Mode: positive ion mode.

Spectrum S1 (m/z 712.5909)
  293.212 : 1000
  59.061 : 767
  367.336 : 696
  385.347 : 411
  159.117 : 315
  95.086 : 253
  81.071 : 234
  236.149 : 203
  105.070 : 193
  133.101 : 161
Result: Best ion formula, uncertain: C45H78NO5+. Confidence 0.54. Observed at 13.3 min.
Annotated peaks: 81.071 C6H9+; 95.086 C7H11+; 105.070 C8H9+; 133.101 C10H13+; 159.117 C12H15+; 236.149 C10H22NO5+; 293.212 C18H29O3+; 367.336 C27H43+; 385.347 C27H45O+

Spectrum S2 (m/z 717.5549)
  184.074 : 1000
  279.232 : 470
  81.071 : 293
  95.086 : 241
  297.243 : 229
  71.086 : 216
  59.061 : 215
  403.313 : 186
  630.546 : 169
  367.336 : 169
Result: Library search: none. Formula candidates: C39H78N2O7P+, score 0.14. By mass alone: 95.086 C7H11+, 81.071 C6H9+, 71.086 C5H11+, 59.061 C2H7N2+. Observed at 13.3 min.

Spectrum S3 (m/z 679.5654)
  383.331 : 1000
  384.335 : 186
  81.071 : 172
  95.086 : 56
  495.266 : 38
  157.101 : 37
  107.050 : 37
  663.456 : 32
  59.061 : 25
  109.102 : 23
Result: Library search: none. Formula: undetermined. By mass alone: 95.086 C7H11+, 81.071 C6H9+. Observed at 13.4 min.

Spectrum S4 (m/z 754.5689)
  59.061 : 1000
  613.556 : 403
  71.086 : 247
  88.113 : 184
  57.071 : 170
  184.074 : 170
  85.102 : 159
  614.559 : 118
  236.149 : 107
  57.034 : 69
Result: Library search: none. Formula: undetermined. Neutral losses: C2H8NO4P to 613.556. By mass alone: 88.113 C5H14N+, 85.102 C6H13+, 71.086 C5H11+, 59.061 C2H7N2+, 57.071 C4H9+, 57.034 C3H5O+. Observed at 13.4 min.

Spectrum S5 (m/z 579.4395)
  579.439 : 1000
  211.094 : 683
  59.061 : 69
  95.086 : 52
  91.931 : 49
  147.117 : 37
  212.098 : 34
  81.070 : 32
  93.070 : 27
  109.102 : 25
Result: Likely formula C36H60O4 ([M+Na]+, ion C36H60NaO4+). Class: Steroids and steroid derivatives. Confidence 0.78. Observed at 13.4 min.
Annotated peaks: 81.070 C6H9+; 95.086 C7H11+; 147.117 C11H15+; 211.094 C9H16NaO4+; 579.439 precursor
Ranked candidates for C36H60O4 [M+Na]+: 46% CC(C)CCCC(C)C1CCC2C3CC=C4CC(OC(=O)CCCCCCCC(=O)O)CCC4(C)C3CCC12C; 6% COC(=O)CC(CC(C)C)C(=O)OC1CCC2(C)C(=CCC3C2CCC2(C)C(C(C)CCCC(C)C)CCC32)C1; 48% something else

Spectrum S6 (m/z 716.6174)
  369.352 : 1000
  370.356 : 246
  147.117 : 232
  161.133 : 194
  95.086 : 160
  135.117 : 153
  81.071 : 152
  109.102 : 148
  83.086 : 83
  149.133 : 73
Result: A weak lead: CE 18:1;O3, C45H78O5, [M+NH4]+. Confidence 0.68. Observed at 13.5 min.
Annotated peaks: 81.071 C6H9+; 83.086 C6H11+; 95.086 C7H11+; 109.102 C8H13+; 135.117 C10H15+; 147.117 C11H15+; 149.133 C11H17+; 161.133 C12H17+; 369.352 C27H45+

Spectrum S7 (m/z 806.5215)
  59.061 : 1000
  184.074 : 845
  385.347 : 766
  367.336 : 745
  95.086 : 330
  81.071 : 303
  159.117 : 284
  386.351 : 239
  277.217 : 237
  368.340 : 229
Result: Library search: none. Formula: undetermined. By mass alone: 95.086 C7H11+, 81.071 C6H9+, 59.061 C2H7N2+. Observed at 14.3 min.

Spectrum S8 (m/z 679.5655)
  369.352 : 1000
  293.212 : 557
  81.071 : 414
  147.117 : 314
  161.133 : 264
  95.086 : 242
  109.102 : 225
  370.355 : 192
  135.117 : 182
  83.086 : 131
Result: Best ion formula, uncertain: C45H75O4+. Another ion of the same compound would help confirm this. Confidence 0.80. Observed at 14.5 min.
Annotated peaks: 81.071 C6H9+; 83.086 C6H11+; 95.086 C7H11+; 109.102 C8H13+; 135.117 C10H15+; 147.117 C11H15+; 161.133 C12H17+; 293.212 C18H29O3+; 369.352 C27H45+

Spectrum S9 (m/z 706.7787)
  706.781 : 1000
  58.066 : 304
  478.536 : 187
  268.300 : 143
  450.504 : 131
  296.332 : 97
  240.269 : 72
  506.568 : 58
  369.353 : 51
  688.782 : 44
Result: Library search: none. Formula candidates: C48H100NO+, score 0.51. Under C48H100NO+: fragment formulas: 506.568 C35H72N+, 478.536 C33H68N+, 450.504 C31H64N+, 296.332 C20H42N+, 268.300 C18H38N+, 240.269 C16H34N+. Observed at 15.8 min.

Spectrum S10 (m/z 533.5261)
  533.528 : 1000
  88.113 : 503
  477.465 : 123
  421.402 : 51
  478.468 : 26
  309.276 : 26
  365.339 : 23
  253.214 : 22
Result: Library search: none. Formula: undetermined. Neutral losses: C4H8 to 477.465. By mass alone: 88.113 C5H14N+. Observed at 15.8 min.

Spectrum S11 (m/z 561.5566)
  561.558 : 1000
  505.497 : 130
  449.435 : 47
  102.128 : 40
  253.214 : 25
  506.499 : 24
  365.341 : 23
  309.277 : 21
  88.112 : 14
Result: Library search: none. Formula: undetermined. Neutral losses: C4H8 to 505.497. By mass alone: 102.128 C6H16N+, 88.112 C5H14N+. Observed at 16.3 min.

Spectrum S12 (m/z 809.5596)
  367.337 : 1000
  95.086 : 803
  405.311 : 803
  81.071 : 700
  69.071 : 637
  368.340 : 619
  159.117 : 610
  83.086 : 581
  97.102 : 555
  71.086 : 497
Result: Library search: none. Formula: undetermined. By mass alone: 97.102 C7H13+, 95.086 C7H11+, 83.086 C6H11+, 81.071 C6H9+, 71.086 C5H11+, 69.071 C5H9+. Observed at 16.5 min.

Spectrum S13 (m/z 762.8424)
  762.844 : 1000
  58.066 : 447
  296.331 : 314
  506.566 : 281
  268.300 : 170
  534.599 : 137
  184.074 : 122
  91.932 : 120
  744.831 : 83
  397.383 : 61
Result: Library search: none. Formula: undetermined. By mass alone: 58.066 C3H8N+. Observed at 16.5 min.

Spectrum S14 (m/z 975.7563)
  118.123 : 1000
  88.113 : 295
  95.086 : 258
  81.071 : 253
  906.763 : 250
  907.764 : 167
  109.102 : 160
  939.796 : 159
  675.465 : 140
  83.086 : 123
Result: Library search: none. Formula: undetermined. By mass alone: 118.123 C6H16NO+, 109.102 C8H13+, 95.086 C7H11+, 88.113 C5H14N+, 83.086 C6H11+, 81.071 C6H9+. Observed at 16.5 min.

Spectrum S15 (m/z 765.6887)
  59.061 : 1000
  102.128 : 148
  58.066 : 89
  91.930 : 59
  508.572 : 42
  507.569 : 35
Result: Best ion formula, uncertain: C50H89N2O3+. Another ion of the same compound would help confirm this. Confidence 0.69. Observed at 16.5 min.
Annotated peaks: 58.066 C3H8N+; 59.061 C2H7N2+; 102.128 C6H16N+

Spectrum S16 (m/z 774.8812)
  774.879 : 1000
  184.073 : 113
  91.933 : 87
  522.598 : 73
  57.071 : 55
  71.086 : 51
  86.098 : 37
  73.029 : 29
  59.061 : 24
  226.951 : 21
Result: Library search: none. Formula: undetermined. By mass alone: 73.029 C3H5O2+, 71.086 C5H11+, 59.061 C2H7N2+, 57.071 C4H9+. Observed at 17.2 min.

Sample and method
Mass spectrometer: Q-Exactive
Preparation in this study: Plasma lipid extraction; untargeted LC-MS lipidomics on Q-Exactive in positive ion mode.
Run details: run type: pooled QC
Dataset: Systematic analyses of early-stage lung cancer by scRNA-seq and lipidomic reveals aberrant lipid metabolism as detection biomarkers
